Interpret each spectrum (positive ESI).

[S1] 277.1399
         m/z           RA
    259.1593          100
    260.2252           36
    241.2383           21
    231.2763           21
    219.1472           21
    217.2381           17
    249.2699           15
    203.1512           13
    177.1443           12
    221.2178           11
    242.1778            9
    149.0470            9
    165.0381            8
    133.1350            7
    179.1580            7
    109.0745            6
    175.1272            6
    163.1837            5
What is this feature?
Ion formula probably C14H22NaO4+. A better scan would help confirm this. Much of the strong signal is not assigned to this ion. Eluted at 4.6 min.

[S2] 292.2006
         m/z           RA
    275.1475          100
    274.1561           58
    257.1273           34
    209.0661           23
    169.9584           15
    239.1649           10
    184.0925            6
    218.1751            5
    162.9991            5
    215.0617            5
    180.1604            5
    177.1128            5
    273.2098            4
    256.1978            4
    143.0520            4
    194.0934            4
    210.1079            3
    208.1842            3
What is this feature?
Ion formula probably C16H26N3O2+. A better scan would help confirm this. Much of the strong signal is not assigned to this ion. Eluted at 4.7 min.

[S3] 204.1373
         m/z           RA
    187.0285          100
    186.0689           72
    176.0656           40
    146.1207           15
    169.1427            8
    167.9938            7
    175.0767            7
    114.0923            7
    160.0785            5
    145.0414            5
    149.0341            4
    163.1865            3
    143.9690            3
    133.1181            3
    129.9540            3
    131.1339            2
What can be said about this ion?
Ion formula probably C13H18NO+. A better scan would help confirm this. Much of the strong signal is not assigned to this ion. Eluted at 4.7 min.

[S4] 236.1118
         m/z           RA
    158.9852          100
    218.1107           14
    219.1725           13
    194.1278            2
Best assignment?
Ion formula probably C9H18NO6+. A better scan would help confirm this. Much of the strong signal is not assigned to this ion. Eluted at 4.7 min.

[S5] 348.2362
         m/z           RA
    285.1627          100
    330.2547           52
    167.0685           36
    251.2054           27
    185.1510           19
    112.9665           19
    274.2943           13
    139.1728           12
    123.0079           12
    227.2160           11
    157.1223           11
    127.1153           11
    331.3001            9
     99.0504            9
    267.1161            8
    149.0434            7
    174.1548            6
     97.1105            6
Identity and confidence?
The ion is C17H34NO6+. A better scan would help confirm this. Much of the strong signal is not assigned to this ion. Eluted at 4.8 min.

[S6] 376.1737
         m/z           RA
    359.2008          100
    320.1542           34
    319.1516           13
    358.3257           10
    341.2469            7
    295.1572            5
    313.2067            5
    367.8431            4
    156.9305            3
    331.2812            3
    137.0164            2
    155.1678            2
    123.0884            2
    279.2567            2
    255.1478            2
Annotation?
Ion formula probably C20H26NO6+. A better scan would help confirm this. Much of the strong signal is not assigned to this ion. Eluted at 4.9 min.

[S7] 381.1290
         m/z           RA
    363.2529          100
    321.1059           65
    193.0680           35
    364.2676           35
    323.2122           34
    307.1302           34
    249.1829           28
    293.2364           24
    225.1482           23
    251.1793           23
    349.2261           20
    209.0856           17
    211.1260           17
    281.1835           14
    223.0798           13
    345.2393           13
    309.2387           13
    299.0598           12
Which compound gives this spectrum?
Ion formula probably C20H22NaO6+. Much of the strong signal is not assigned to this ion. Eluted at 5.0 min.

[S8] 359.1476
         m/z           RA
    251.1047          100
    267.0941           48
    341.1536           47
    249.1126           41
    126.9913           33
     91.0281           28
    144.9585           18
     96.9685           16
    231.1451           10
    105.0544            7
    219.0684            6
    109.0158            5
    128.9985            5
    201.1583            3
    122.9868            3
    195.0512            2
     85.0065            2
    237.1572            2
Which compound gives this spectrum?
Ion formula probably C20H23O6+. A better scan would help confirm this. Much of the strong signal is not assigned to this ion. Eluted at 5.0 min.

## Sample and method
Organism: Homo sapiens
Mass spectrometer: LTQ Orbitrap Velos
Method: lipidomics, positive mode
Time: 18 hours
Treatment: MERS-CoV delta35 mutant infection
Material: Calu-3 2B4 cells
Dataset: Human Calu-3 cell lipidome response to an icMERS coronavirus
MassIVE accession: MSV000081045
